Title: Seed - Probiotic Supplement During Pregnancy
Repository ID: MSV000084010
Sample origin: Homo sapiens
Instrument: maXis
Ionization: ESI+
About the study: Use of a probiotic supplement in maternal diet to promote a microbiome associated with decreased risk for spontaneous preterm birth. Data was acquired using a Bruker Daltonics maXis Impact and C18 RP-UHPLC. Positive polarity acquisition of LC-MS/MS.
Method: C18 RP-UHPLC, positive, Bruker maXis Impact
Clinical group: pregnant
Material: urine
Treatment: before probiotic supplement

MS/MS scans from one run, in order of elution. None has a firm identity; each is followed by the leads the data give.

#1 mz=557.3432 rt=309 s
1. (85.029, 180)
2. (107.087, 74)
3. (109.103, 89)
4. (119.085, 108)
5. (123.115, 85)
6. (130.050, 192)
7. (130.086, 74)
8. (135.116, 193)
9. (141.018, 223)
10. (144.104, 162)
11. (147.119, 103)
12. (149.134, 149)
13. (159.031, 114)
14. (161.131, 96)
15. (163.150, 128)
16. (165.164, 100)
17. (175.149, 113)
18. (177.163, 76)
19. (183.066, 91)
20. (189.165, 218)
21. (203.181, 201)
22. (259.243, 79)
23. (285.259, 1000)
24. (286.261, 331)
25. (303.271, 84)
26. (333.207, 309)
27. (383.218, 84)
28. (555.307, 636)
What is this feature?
Ion C28H49N2O9+, likely [M+NH4]+ of C28H45NO9; structure open. A better scan would help confirm this.
Assigned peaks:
  m/z 383.218 C19H31N2O6+ (C9H18O3 lost)
  m/z 333.207 C20H29O4+
  m/z 285.259 C21H33+
  m/z 259.243 C19H31+
  m/z 203.181 C15H23+
  m/z 189.165 C14H21+
  m/z 183.066 C9H11O4+
  m/z 175.149 C13H19+
  m/z 165.164 C12H21+
  m/z 141.018 C6H5O4+
  m/z 130.086 C6H12NO2+
  m/z 130.050 C5H8NO3+
  m/z 119.085 C9H11+
  m/z 85.029 C4H5O2+

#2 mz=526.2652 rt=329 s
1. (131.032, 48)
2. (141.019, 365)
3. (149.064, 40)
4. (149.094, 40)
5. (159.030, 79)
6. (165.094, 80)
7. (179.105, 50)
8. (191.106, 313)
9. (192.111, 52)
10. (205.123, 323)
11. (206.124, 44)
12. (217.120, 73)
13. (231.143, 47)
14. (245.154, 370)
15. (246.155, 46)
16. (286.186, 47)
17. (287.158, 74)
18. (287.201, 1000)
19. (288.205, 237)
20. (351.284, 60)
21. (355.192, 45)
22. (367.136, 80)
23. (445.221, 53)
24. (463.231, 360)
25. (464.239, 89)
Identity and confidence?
Ion C26H40NO10+, likely [M+NH4]+ of C26H36O10; structure open. Another ion of the same compound would help confirm this.
Assigned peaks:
  m/z 287.201 C19H27O2+
  m/z 245.154 C16H21O2+
  m/z 205.123 C13H17O2+
  m/z 159.030 C6H7O5+
  m/z 141.019 C6H5O4+

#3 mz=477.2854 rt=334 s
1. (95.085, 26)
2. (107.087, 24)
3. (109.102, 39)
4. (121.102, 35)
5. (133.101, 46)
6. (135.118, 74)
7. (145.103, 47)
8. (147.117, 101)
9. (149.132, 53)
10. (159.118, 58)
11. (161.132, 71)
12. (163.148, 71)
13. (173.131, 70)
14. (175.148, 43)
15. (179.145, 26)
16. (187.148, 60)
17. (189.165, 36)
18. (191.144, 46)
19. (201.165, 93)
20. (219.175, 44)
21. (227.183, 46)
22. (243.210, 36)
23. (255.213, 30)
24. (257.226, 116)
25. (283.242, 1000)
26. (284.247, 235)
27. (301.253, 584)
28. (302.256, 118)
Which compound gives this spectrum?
Ion formula probably C27H41O7+.
Assigned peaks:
  m/z 301.253 C21H33O+ (C6H8O6 lost)
  m/z 283.242 C21H31+ (C6H10O7 lost)
  m/z 219.175 C15H23O+
  m/z 201.165 C15H21+
  m/z 191.144 C13H19O+
  m/z 187.148 C14H19+
  m/z 175.148 C13H19+
  m/z 163.148 C12H19+
  m/z 159.118 C12H15+
  m/z 149.132 C11H17+
  m/z 147.117 C11H15+
  m/z 135.118 C10H15+
  m/z 133.101 C10H13+

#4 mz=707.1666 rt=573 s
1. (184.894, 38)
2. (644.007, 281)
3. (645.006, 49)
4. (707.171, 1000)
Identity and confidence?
Reads as siloxane background ion. A better scan would help confirm this.

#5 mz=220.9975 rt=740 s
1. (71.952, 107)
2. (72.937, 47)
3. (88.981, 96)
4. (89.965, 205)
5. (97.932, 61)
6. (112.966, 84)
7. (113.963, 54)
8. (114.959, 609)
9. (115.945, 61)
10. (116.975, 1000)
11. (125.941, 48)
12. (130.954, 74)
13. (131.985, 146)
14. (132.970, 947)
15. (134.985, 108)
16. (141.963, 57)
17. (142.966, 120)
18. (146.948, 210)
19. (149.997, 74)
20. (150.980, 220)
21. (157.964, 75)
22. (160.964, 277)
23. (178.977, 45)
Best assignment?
Reads as inorganic or metal-containing ion.
